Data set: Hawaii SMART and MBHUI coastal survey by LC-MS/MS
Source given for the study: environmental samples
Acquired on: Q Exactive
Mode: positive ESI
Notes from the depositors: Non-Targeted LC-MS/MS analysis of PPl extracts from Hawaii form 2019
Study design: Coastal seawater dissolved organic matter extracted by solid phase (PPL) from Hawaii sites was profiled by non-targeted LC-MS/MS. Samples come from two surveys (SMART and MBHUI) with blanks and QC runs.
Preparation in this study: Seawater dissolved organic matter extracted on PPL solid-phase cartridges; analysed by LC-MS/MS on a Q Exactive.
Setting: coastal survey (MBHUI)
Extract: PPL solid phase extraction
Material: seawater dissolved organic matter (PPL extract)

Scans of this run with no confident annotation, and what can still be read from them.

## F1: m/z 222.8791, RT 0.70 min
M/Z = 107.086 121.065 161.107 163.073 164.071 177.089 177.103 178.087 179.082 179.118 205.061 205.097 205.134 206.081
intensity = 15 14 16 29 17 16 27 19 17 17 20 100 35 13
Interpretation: No confident match or formula.

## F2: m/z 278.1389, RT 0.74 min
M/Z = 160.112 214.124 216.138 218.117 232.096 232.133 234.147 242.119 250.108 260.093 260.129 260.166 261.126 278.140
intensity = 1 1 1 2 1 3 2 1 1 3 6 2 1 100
annotation = [C11H14N+ loss of C4H6O4] [C14H16NO+ loss of CH2O2 + H2O] [C14H18NO+ loss of CH2O3] [C13H16NO2+ loss of C2H4O2] - - - [C15H16NO2+ loss of 2 H2O] [C13H16NO4+ loss of C2H4] - [C15H18NO3+ loss of H2O] - - [C15H20NO4+ (precursor)]
Interpretation: Ion C15H20NO4+, likely [M+H]+ of C15H19NO4; structure open. Confidence 0.84.

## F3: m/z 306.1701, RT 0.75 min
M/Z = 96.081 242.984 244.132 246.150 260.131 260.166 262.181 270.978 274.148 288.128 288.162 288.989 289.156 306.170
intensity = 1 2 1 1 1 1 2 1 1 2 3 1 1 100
annotation = [C6H10N+] - - [C15H20NO2+ loss of C2H4O2] - [C16H22NO2+ loss of CH2O2] [C16H24NO2+ loss of CO2] - - - - - - [C17H24NO4+ (precursor)]
Interpretation: The ion is C17H24NO4+. Confidence 0.97.

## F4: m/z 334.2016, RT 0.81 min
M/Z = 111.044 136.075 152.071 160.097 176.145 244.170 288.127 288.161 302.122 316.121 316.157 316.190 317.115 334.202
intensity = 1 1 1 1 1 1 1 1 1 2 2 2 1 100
annotation = [C6H7O2+] [C8H10NO+ loss of C11H18O3] [C8H10NO2+ loss of C11H18O2] [C7H14NO3+ loss of C12H14O] [C12H18N+ loss of C7H10O4] [C16H22NO+ loss of C3H6O3] - [C17H22NO3+ loss of C2H6O] - - - - - [C19H28NO4+ (precursor)]
Interpretation: Best ion formula, uncertain: C19H28NO4+. Confidence 0.85.
Possible structures for C19H27NO4 [M+H]+ (probability): Drotebanol, COc1ccc2c(c1OC)C13CCN(C)C(C2)C1(O)CCC(O)C3: 0.09; Methiosetin, CC(O)C1C(=O)C(=C(O)C2C(C)C=CC3CCCCC32)C(=O)N1C: 0.03; not listed: 0.88

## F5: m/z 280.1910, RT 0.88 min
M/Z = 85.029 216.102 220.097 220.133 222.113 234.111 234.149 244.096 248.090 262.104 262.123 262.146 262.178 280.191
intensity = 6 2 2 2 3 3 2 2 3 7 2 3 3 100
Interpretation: Best ion formula, uncertain: C16H26NO3+.

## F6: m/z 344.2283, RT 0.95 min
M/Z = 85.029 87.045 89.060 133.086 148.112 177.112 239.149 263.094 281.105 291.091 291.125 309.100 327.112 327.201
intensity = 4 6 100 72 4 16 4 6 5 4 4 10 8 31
annotation = - [C4H7O2+] [C4H9O2+] [C6H13O3+] - [C8H17O4+ loss of C6H17NO4] [C10H23O6+ loss of C4H11NO2] - - - - - - -
Interpretation: Likely heptaethylene glycol, OCCOCCOCCOCCOCCOCCOCCO or a close isomer (C14H30O8, [M+NH4]+). Confidence 0.90.
Possible structures for C14H30O8 [M+NH4]+ (probability): heptaethylene glycol, OCCOCCOCCOCCOCCOCCOCCO: 0.15; not listed: 0.85

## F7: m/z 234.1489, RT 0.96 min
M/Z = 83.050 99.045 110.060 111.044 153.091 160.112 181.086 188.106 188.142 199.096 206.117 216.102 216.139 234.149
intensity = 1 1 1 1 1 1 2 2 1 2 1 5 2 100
annotation = [C5H7O+ loss of C9H13NO] [C5H7O2+ loss of C9H13N] [C6H8NO+ loss of C8H12O] [C6H7O2+ loss of C8H13N] [C9H13O2+ loss of C5H7N] [C11H14N+ loss of C3H6O2] - - - - - - [C14H18NO+ loss of H2O] [C14H20NO2+ (precursor)]
Interpretation: Best ion formula, uncertain: C14H20NO2+. This scan alone may not settle the call. Confidence 0.88.

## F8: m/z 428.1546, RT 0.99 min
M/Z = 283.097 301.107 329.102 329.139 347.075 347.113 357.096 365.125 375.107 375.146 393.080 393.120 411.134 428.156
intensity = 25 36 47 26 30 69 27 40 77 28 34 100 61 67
annotation = [C17H15O4+ loss of C2H11NO6] [C17H17O5+ loss of C2H9NO5] - - - [C18H19O7+ loss of CH7NO3] - [C18H21O8+ loss of CH5NO2] - - - [C19H21O9+ loss of H2O + NH3] - [C19H26NO10+ (precursor)]
Interpretation: Ion C19H26NO10+, likely [M+NH4]+ of C19H22O10; structure open. Confidence 0.85.

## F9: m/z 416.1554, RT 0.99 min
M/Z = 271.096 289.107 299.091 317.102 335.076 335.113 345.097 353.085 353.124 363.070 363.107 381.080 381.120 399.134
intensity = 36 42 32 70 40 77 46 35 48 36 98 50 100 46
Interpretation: Ion C18H26NO10+, likely [M+NH4]+ of C18H22O10; structure open.

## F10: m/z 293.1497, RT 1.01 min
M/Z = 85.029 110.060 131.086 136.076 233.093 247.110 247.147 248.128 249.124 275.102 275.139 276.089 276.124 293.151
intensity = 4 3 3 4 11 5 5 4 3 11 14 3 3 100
annotation = [C4H5O2+] [C6H8NO+ loss of C9H13NO3] [C10H11+ loss of C5H10N2O4] [C8H10NO+ loss of C7H11NO3] [C12H13N2O3+ loss of C3H8O] - - [C14H18NO3+ loss of CH3NO] [C13H17N2O3+ loss of C2H4O] - - - [C15H18NO4+ loss of NH3] [C15H21N2O4+ (precursor)]
Interpretation: The ion is C15H21N2O4+. Confidence 0.99.

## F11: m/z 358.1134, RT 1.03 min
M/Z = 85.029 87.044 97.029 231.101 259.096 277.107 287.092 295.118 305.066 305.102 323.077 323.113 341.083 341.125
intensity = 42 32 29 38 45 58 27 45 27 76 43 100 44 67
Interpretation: Losses from the precursor: H2O + NH3 to 323.077. By mass alone: 97.029 C5H5O2+, 87.044 C4H7O2+, 85.029 C4H5O2+.

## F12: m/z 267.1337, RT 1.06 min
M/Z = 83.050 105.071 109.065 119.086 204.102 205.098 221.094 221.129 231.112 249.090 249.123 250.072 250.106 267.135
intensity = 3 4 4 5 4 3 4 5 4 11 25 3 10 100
annotation = [C5H7O+ loss of C8H12N2O3] [C8H9+ loss of C5H10N2O4] [C7H9O+ loss of C6H10N2O3] [C9H11+ loss of C4H8N2O4] [C12H14NO2+ loss of CH5NO2] [C11H13N2O2+ loss of C2H6O2] [C11H13N2O3+ loss of C2H6O] [C12H17N2O2+ loss of CH2O2] - - [C13H17N2O3+ loss of H2O] - - [C13H19N2O4+ (precursor)]
Interpretation: Best ion formula, uncertain: C13H19N2O4+. Confidence 0.85.

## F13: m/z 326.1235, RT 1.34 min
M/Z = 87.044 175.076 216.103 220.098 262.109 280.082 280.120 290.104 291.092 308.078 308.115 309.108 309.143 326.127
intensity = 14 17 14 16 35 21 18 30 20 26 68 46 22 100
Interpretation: Ion C15H20NO7+, likely [M+H]+ of C15H19NO7; structure open.

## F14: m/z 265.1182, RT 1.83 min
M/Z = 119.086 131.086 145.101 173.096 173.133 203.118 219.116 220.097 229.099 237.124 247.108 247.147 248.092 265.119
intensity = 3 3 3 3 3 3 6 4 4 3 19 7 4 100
annotation = [C9H11+ loss of C4H6N2O4] [C10H11+ loss of C3H6N2O4] [C11H13+ loss of C2H4N2O4] [C12H13O+ loss of CH4N2O3] - [C12H15N2O+ loss of CH2O3] - [C12H14NO3+ loss of CH3NO] [C13H13N2O2+ loss of 2 H2O] [C12H17N2O3+ loss of CO] - - [C13H14NO4+ loss of NH3] [C13H17N2O4+ (precursor)]
Interpretation: The ion is C13H17N2O4+. Confidence 0.99.

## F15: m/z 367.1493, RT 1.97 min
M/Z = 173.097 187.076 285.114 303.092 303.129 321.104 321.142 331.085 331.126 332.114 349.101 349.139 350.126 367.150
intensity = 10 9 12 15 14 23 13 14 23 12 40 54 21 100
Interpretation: Best ion formula, uncertain: C17H23N2O7+. This scan alone may not settle the call.

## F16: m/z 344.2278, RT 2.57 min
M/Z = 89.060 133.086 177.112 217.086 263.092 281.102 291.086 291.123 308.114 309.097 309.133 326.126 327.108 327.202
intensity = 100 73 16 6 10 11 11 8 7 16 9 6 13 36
annotation = [C4H9O2+] [C6H13O3+] [C8H17O4+ loss of C6H17NO4] - - - - - - - - - - [C14H31O8+ loss of NH3]
Interpretation: Likely heptaethylene glycol, OCCOCCOCCOCCOCCOCCOCCO or a close isomer (C14H30O8, [M+NH4]+). Confidence 0.90.
Possible structures for C14H30O8 [M+NH4]+ (probability): heptaethylene glycol, OCCOCCOCCOCCOCCOCCOCCO: 0.15; not listed: 0.85

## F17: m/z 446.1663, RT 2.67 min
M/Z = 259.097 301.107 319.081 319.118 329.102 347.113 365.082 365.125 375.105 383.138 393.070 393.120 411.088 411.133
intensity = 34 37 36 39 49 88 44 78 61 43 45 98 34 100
annotation = - - - [C17H19O6+ loss of C2H9NO5] [C18H17O6+ loss of CH11NO5] [C18H19O7+ loss of CH9NO4] - [C18H21O8+ loss of CH7NO3] - - - [C19H21O9+ loss of 2 H2O + NH3] - -
Interpretation: Ion C19H28NO11+, likely [M+NH4]+ of C19H24O11; structure open. Confidence 0.95.

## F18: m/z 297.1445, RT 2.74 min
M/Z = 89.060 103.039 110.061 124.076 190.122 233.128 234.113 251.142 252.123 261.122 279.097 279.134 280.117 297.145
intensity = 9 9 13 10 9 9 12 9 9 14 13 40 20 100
annotation = [C4H9O2+] [C4H7O3+ loss of C10H14N2O2] [C6H8NO+ loss of C8H13NO4] [C7H10NO+ loss of C7H11NO4] - - [C13H16NO3+ loss of CH5NO2] - - - - - - [C14H21N2O5+ (precursor)]
Interpretation: The ion is C14H21N2O5+. Confidence 0.99.

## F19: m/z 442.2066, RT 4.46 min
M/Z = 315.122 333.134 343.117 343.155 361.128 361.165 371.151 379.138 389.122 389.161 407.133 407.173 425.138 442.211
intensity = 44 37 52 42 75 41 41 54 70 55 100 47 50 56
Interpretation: Ion C21H32NO9+, likely [M+NH4]+ of C21H28O9; structure open.

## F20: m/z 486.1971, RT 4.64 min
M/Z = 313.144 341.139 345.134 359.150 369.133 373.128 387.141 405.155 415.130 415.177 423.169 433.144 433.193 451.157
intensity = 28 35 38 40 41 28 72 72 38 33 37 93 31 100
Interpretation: The ion is C22H32NO11+. This scan alone may not settle the call.

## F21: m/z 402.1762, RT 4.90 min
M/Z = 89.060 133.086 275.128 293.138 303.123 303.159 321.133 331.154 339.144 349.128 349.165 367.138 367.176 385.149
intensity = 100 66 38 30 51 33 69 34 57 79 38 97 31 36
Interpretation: Ion C18H28NO9+, likely [M+NH4]+ of C18H24O9; structure open.

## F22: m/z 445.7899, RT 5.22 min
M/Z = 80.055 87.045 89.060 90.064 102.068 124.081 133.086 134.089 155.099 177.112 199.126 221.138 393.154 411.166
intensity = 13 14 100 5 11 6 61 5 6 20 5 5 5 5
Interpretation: By mass alone: 133.086 C6H13O3+, 89.060 C4H9O2+, 87.045 C4H7O2+.

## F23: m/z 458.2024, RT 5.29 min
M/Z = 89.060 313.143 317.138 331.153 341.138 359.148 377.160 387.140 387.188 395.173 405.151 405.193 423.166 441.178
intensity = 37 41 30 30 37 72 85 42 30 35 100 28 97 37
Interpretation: Ion C21H32NO10+, likely [M+NH4]+ of C21H28O10; structure open.

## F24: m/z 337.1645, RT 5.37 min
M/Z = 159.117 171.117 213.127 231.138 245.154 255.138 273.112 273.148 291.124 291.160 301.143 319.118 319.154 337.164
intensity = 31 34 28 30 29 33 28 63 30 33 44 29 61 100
annotation = [C12H15+ loss of C6H10O6] [C13H15+ loss of C5H10O6] [C15H17O+ loss of C3H8O5] - [C16H21O2+ loss of C2H4O4] [C17H19O2+ loss of CH6O4] [C16H17O4+ loss of C2H8O2] - [C16H19O5+ loss of C2H6O] [C17H23O4+ loss of CH2O2] - - [C18H23O5+ loss of H2O] [C18H25O6+ (precursor)]
Interpretation: Ion C18H25O6+, likely [M+H]+ of C18H24O6; structure open. Confidence 0.95.

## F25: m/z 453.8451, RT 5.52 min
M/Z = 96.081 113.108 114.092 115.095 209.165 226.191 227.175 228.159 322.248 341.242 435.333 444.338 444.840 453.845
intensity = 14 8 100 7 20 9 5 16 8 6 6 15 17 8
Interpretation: By mass alone: 114.092 C6H12NO+, 113.108 C6H13N2+, 96.081 C6H10N+.

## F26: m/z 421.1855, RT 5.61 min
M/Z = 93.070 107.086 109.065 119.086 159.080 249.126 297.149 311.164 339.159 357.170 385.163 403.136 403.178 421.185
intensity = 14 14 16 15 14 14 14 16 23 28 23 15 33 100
annotation = [C7H9+] [C8H11+] [C7H9O+] [C9H11+] [C11H11O+] - [C19H21O3+ loss of C3H8O5] [C20H23O3+ loss of C2H6O5] - [C21H25O5+ loss of CH2O2 + H2O] - - - [C22H29O8+ (precursor)]
Interpretation: Ion C22H29O8+, likely [M+H]+ of C22H28O8; structure open. Confidence 0.85.

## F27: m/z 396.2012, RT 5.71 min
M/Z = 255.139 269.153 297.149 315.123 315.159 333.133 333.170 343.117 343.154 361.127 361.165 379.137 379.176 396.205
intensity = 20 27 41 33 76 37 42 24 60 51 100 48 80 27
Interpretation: Ion C20H30NO7+, likely [M+NH4]+ of C20H26O7; structure open.

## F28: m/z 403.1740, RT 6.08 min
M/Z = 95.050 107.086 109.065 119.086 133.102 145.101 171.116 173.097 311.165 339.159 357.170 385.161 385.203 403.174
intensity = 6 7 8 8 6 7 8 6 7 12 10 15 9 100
annotation = [C6H7O+] [C8H11+] [C7H9O+] [C9H11+] [C10H13+] [C11H13+] [C13H15+] [C12H13O+] [C20H23O3+ loss of C2H4O4] - [C21H25O5+ loss of CH2O2] - - [C22H27O7+ (precursor)]
Interpretation: Best ion formula, uncertain: C22H27O7+. Another ion of the same compound would help confirm this. Confidence 0.62.

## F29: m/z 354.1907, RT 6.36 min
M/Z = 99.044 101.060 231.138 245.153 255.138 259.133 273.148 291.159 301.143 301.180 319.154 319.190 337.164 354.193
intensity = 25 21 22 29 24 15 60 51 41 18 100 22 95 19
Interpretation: Ion C18H28NO6+, likely [M+NH4]+ of C18H24O6; structure open.
